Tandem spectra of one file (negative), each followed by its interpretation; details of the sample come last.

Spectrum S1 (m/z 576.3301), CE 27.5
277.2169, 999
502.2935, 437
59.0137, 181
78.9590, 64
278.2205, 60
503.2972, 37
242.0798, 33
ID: Best ion formula, uncertain: C28H51NO9P-.

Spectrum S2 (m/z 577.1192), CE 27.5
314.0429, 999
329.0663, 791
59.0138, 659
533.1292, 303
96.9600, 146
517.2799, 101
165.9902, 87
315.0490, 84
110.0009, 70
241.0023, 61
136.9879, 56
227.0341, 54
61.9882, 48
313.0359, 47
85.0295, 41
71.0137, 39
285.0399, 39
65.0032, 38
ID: Best ion formula, uncertain: C26H25O15-. Confidence 0.64.
Structure candidates for C26H26O15 [M-H]-, most likely first: tricin 7-(6-malonylglucoside), COc1cc(-c2cc(=O)c3c(O)cc(OC4OC(COC(=O)CC(=O)O)C(O)C(O)C4O)cc3o2)cc(OC)c1O (0.14); not listed (0.86)
Peaks: 59.0138 C2H3O2-; 85.0295 C4H5O2-; 313.0359 C16H9O7-; 314.0429 C16H10O7-•; 329.0663 C17H13O7-

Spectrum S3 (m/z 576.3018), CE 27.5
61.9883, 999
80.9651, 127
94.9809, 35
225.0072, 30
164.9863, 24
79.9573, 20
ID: Formula candidates: C31H46NO7S-, score 0.15.

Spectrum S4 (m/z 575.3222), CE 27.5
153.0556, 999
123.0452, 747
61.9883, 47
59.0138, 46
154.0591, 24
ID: Low-mass fragments fit 153.0556 C8H9O3-, 123.0452 C7H7O2-.

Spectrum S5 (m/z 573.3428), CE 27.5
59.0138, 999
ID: Best ion formula, uncertain: C33H49O8-. Confidence 0.81.
Peaks: 59.0138 C2H3O2-

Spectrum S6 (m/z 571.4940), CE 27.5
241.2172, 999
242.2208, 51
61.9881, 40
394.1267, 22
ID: Formula candidates: C34H67O6-, score 0.71.

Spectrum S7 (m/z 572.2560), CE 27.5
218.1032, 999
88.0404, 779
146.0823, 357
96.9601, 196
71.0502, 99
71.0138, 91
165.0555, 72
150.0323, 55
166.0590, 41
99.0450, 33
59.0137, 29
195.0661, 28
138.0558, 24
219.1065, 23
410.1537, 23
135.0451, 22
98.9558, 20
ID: Low-mass fragments fit 146.0823 C6H12NO3-, 88.0404 C3H6NO2-, 71.0502 C4H7O-, 71.0138 C3H3O2-.

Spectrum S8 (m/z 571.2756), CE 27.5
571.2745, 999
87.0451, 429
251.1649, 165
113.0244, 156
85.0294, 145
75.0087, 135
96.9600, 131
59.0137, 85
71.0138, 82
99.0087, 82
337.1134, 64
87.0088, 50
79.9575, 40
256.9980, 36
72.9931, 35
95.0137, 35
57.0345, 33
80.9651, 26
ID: Best ion formula, uncertain: C28H43O12-. Confidence 0.85.
Peaks: 57.0345 C3H5O-; 59.0137 C2H3O2-; 71.0138 C3H3O2-; 72.9931 C2HO3-; 75.0087 C2H3O3-; 85.0294 C4H5O2-; 87.0088 C3H3O3-; 87.0451 C4H7O2-; 95.0137 C5H3O2-; 99.0087 C4H3O3-; 113.0244 C5H5O3-; 251.1649 C15H23O3-; 571.2745 precursor

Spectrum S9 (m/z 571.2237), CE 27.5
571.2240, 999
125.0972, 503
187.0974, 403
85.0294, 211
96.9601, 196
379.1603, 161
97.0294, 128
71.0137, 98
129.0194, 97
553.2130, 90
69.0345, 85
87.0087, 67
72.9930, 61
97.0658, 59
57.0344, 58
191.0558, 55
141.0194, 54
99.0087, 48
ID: Formula candidates: C28H35N4O7S-, score 0.28. Mass differences fit H2O to 553.2130. Low-mass fragments fit 141.0194 C6H5O4-, 129.0194 C5H5O4-, 125.0972 C8H13O-, 99.0087 C4H3O3-, 97.0658 C6H9O-, 97.0294 C5H5O2-, 87.0087 C3H3O3-, 85.0294 C4H5O2-, 72.9930 C2HO3-, 71.0137 C3H3O2-, 69.0345 C4H5O-, 57.0344 C3H5O-.

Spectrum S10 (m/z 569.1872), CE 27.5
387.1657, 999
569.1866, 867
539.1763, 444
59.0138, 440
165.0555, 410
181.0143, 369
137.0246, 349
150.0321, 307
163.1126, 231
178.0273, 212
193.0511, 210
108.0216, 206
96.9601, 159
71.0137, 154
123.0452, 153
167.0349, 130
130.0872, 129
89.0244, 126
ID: Best ion formula, uncertain: C26H33O14-. Confidence 0.80.
Peaks: 59.0138 C2H3O2-; 71.0137 C3H3O2-; 89.0244 C3H5O3-; 108.0216 C6H4O2-•; 123.0452 C7H7O2-; 137.0246 C7H5O3-; 150.0321 C8H6O3-•; 163.1126 C11H15O-; 165.0555 C9H9O3-; 167.0349 C8H7O4-; 178.0273 C9H6O4-•; 181.0143 C8H5O5-; 193.0511 C10H9O4-; 387.1657 C18H27O9-; 539.1763 C25H31O13- (CH2O lost); 569.1866 precursor

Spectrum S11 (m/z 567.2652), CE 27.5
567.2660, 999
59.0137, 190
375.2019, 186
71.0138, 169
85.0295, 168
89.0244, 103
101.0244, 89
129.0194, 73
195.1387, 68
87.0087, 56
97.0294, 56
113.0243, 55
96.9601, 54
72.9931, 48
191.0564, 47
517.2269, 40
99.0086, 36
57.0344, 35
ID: Best ion formula, uncertain: C25H43O14-. Confidence 0.54.
Peaks: 57.0344 C3H5O-; 59.0137 C2H3O2-; 71.0138 C3H3O2-; 72.9931 C2HO3-; 85.0295 C4H5O2-; 87.0087 C3H3O3-; 89.0244 C3H5O3-; 97.0294 C5H5O2-; 99.0086 C4H3O3-; 101.0244 C4H5O3-; 113.0243 C5H5O3-; 129.0194 C5H5O4-; 191.0564 C7H11O6-; 195.1387 C12H19O2-; 567.2660 precursor

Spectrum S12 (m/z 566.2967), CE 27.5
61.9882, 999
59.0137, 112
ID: Formula candidates: C29H44NO10-, score 0.72. Low-mass fragments fit 59.0137 C2H3O2-.

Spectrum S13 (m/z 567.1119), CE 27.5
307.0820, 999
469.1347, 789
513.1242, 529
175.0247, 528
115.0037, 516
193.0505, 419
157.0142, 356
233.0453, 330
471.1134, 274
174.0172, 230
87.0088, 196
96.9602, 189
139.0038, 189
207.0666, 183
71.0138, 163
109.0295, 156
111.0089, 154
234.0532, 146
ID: Mass differences fit H3PO4 to 469.1347. Low-mass fragments fit 115.0037 C4H3O4-, 111.0089 C5H3O3-, 109.0295 C6H5O2-, 87.0088 C3H3O3-, 71.0138 C3H3O2-.

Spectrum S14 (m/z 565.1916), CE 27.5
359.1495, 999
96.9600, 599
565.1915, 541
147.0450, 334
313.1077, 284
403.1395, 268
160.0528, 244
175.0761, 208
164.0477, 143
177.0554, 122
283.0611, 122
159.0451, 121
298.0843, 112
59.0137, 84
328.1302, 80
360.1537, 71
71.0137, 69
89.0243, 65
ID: Likely formula C27H34O13 ([M-H]-, ion C27H33O13-).

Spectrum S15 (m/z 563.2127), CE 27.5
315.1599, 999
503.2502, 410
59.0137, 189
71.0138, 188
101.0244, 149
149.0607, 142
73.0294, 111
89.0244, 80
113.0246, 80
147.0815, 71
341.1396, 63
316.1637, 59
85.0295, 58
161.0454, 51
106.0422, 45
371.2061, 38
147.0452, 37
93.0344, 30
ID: Best ion formula, uncertain: C28H35O12-. Confidence 0.57.
Peaks: 59.0137 C2H3O2-; 71.0138 C3H3O2-; 73.0294 C3H5O2-; 85.0295 C4H5O2-; 89.0244 C3H5O3-; 101.0244 C4H5O3-; 113.0246 C5H5O3-; 147.0815 C10H11O-; 149.0607 C9H9O2-; 161.0454 C6H9O5-; 315.1599 C19H23O4-; 341.1396 C20H21O5-

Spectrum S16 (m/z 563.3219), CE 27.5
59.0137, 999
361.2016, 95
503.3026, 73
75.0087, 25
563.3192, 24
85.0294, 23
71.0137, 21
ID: Best ion formula, uncertain: C31H47O9-. Confidence 0.73.
Peaks: 59.0137 C2H3O2-; 503.3026 C29H43O7- (C2H4O2 lost); 563.3192 precursor

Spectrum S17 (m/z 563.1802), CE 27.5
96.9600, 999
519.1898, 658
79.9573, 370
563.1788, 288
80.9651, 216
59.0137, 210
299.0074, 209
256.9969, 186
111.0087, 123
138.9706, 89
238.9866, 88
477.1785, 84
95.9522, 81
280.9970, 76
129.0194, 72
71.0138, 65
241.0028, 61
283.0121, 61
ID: Best ion formula, uncertain: C24H35O13S-. Confidence 0.55.
Peaks: 59.0137 C2H3O2-; 71.0138 C3H3O2-; 80.9651 HO3S-; 96.9600 HO4S-; 111.0087 C5H3O3-; 129.0194 C5H5O4-; 138.9706 C2H3O5S-; 238.9866 C6H7O8S-; 241.0028 C6H9O8S-; 256.9969 C6H9O9S-; 280.9970 C8H9O9S-; 477.1785 C24H29O10- (H6O3S lost); 563.1788 precursor

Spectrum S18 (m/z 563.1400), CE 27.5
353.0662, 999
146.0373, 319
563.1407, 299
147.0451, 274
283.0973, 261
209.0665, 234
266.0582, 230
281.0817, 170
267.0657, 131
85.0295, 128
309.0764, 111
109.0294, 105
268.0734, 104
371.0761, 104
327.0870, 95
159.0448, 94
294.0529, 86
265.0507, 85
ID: Ion formula C26H27O14-; adduct and structure open. Confidence 1.00.
Peaks: 85.0295 C4H5O2-; 109.0294 C6H5O2-; 146.0373 C9H6O2-•; 147.0451 C9H7O2-; 159.0448 C10H7O2-; 209.0665 C7H13O7-; 265.0507 C16H9O4-; 266.0582 C16H10O4-•; 281.0817 C17H13O4-; 283.0973 C17H15O4-; 327.0870 C18H15O6-; 563.1407 precursor

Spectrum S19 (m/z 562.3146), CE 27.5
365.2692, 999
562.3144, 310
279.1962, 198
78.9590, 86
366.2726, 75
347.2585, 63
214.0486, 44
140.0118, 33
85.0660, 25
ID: Likely formula C27H50NO9P ([M-H]-, ion C27H49NO9P-).

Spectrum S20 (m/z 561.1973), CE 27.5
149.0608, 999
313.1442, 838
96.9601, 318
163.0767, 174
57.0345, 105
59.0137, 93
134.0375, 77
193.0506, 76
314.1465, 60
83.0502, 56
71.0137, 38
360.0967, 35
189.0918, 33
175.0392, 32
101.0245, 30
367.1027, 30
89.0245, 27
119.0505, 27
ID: Best ion formula, uncertain: C28H33O12-. Confidence 0.79.
Peaks: 57.0345 C3H5O-; 59.0137 C2H3O2-; 83.0502 C5H7O-; 149.0608 C9H9O2-; 163.0767 C10H11O2-; 193.0506 C10H9O4-; 313.1442 C19H21O4-

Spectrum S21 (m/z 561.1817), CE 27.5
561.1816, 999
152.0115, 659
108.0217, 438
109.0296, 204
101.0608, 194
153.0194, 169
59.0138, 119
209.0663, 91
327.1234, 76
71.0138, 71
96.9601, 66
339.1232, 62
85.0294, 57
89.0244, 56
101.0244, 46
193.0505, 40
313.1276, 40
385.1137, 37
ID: Formula candidates: C29H29N4O6S-, score 0.21. Low-mass fragments fit 109.0296 C6H5O2-, 101.0608 C5H9O2-, 101.0244 C4H5O3-, 89.0244 C3H5O3-, 85.0294 C4H5O2-, 71.0138 C3H3O2-, 59.0138 C2H3O2-.

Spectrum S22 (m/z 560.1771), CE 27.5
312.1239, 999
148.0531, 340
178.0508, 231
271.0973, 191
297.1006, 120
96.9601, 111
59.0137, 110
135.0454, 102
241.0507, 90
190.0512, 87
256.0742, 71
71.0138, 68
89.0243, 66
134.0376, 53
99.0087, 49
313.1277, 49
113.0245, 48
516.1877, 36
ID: Likely formula C27H31NO12 ([M-H]-, ion C27H30NO12-). Confidence 0.78.
Structure candidates for C27H31NO12 [M-H]-, most likely first: COc1cc(C=CC(=O)NCCc2ccc(OC3OC(COC(=O)CC(=O)O)C(O)C(O)C3O)cc2)ccc1O (in silico) (0.11); COc1ccc(C=CC(=O)NCCc2ccc(OC3OC(COC(=O)CC(=O)O)C(O)C(O)C3O)cc2)cc1O (in silico) (0.03); not listed (0.86)
Peaks: 59.0137 C2H3O2-; 71.0138 C3H3O2-; 89.0243 C3H5O3-; 99.0087 C4H3O3-; 113.0245 C5H5O3-; 135.0454 C8H7O2-; 148.0531 C9H8O2-•; 178.0508 C9H8NO3-; 190.0512 C10H8NO3-; 241.0507 C14H9O4-; 271.0973 C16H15O4-; 297.1006 C17H15NO4-•; 312.1239 C18H18NO4-

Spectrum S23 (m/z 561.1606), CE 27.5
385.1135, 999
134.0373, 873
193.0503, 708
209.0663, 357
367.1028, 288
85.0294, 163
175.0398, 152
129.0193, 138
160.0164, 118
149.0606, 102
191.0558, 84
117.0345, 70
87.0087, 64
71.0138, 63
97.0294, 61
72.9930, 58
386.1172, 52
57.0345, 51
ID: Ion formula C27H29O13-; adduct and structure open. Confidence 0.95.
Peaks: 57.0345 C3H5O-; 71.0138 C3H3O2-; 72.9930 C2HO3-; 85.0294 C4H5O2-; 87.0087 C3H3O3-; 97.0294 C5H5O2-; 117.0345 C8H5O-; 129.0193 C5H5O4-; 134.0373 C8H6O2-•; 149.0606 C9H9O2-; 175.0398 C10H7O3-; 191.0558 C7H11O6-; 193.0503 C10H9O4-; 209.0663 C7H13O7-

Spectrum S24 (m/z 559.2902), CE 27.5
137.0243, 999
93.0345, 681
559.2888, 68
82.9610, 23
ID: Best ion formula, uncertain: C31H43O9-. Confidence 0.53.
Peaks: 93.0345 C6H5O-; 137.0243 C7H5O3-; 559.2888 precursor

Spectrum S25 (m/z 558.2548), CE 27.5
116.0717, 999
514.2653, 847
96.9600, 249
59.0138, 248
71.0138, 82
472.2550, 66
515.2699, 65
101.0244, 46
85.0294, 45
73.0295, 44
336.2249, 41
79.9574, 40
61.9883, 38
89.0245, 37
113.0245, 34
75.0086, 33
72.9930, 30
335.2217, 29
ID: Formula candidates: C30H40NO7S-, score 0.18. Mass differences fit CO2 to 514.2653. Low-mass fragments fit 116.0717 C5H10NO2-, 71.0138 C3H3O2-, 59.0138 C2H3O2-.

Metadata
Species named by the depositors: Bassia scoparia
Instrument: Q Exactive
Data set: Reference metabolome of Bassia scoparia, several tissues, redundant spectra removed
